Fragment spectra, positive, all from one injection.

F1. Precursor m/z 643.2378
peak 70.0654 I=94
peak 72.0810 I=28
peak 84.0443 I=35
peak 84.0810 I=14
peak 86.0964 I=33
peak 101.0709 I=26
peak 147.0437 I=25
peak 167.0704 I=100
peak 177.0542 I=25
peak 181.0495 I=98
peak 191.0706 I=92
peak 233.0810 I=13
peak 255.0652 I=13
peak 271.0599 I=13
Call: Low-mass fragments fit 101.0709 C4H9N2O+, 86.0964 C5H12N+, 84.0810 C5H10N+, 84.0443 C4H6NO+, 72.0810 C4H10N+, 70.0654 C4H8N+. Retention 4.3 min.

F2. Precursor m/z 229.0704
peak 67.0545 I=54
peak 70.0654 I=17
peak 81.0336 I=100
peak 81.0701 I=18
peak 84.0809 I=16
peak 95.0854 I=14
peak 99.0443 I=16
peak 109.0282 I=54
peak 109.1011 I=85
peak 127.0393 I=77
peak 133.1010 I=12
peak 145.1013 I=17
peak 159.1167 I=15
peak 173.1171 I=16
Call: Low-mass fragments fit 127.0393 C6H7O3+, 109.0282 C6H5O2+, 99.0443 C5H7O2+, 95.0854 C7H11+, 81.0701 C6H9+, 81.0336 C5H5O+, 70.0654 C4H8N+, 67.0545 C5H7+. Retention 4.3 min.

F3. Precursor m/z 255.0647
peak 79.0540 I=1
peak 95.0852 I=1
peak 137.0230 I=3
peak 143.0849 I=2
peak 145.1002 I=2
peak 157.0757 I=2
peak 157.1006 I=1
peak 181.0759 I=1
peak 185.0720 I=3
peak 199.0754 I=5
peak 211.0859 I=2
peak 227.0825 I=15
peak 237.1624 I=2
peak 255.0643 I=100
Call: Best ion formula, uncertain: C15H11O4+. Retention 4.3 min.

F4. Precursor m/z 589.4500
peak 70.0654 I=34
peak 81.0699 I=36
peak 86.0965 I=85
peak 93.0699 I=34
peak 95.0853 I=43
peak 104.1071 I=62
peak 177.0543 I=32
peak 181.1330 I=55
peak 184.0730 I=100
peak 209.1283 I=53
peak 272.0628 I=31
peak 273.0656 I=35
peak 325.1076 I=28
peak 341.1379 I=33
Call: Low-mass fragments fit 104.1071 C5H14NO+, 95.0853 C7H11+, 93.0699 C7H9+, 86.0965 C5H12N+, 81.0699 C6H9+, 70.0654 C4H8N+. Retention 4.5 min.

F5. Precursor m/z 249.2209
peak 67.0545 I=43 C5H7+
peak 79.0543 I=62 C6H7+
peak 81.0699 I=58 C6H9+
peak 93.0699 I=79 C7H9+
peak 95.0854 I=71 C7H11+
peak 107.0490 I=35 C7H7O+
peak 107.0854 I=52 C8H11+
peak 109.1011 I=36 C8H13+
peak 119.0854 I=33 C9H11+
peak 121.1011 I=100 C9H13+
peak 133.1010 I=38 C10H13+
peak 135.1167 I=37 C10H15+
peak 137.0959 I=53 C9H13O+
peak 249.2219 I=77 precursor
Call: Ion formula C17H29O+; adduct and structure open. This scan alone may not settle the call. Retention 4.5 min.

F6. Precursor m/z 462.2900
peak 56.0499 I=46
peak 74.0239 I=63
peak 81.0699 I=33 C6H9+
peak 95.0853 I=38 C7H11+
peak 104.0529 I=67
peak 109.0283 I=90 C6H5O2+
peak 127.0391 I=33 C6H7O3+
peak 133.0319 I=34
peak 136.0617 I=50
peak 149.0267 I=32
peak 150.0580 I=36
peak 152.0568 I=76
peak 166.0531 I=100
peak 279.2314 I=40 C18H31O2+
Call: Best ion formula, uncertain: C19H44NO11+. This spectrum alone may not be enough to confirm it. Retention 4.5 min.

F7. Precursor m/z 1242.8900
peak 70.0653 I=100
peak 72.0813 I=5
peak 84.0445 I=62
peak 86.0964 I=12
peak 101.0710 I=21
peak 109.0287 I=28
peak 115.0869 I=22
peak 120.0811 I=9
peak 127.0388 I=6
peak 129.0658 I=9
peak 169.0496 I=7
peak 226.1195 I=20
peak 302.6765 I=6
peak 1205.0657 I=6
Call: Low-mass fragments fit 129.0658 C5H9N2O2+, 127.0388 C6H7O3+, 120.0811 C8H10N+, 115.0869 C5H11N2O+, 109.0287 C6H5O2+, 101.0710 C4H9N2O+, 86.0964 C5H12N+, 84.0445 C4H6NO+, 72.0813 C4H10N+, 70.0653 C4H8N+. Retention 4.5 min.

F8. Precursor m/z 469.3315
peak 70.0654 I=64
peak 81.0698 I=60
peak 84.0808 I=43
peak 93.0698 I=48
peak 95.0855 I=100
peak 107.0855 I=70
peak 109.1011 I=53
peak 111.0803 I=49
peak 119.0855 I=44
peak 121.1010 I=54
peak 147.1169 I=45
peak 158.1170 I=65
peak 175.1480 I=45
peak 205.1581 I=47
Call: Low-mass fragments fit 147.1169 C11H15+, 121.1010 C9H13+, 119.0855 C9H11+, 111.0803 C7H11O+, 109.1011 C8H13+, 107.0855 C8H11+, 95.0855 C7H11+, 93.0698 C7H9+, 84.0808 C5H10N+, 81.0698 C6H9+, 70.0654 C4H8N+. Ranked ion formulas (unconfirmed): C22H49N2O6S+, score 0.10. Retention 4.5 min.

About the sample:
Source given for the study: C57BL/6N
Instrument: Q Exactive
Extract: methanol-water (1:1)
Method: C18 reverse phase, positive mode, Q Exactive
Material: control food
Time: post stress
Latitude and longitude as deposited: 42.06 N, 87.67 W
Data set: ONR Primary - Stool
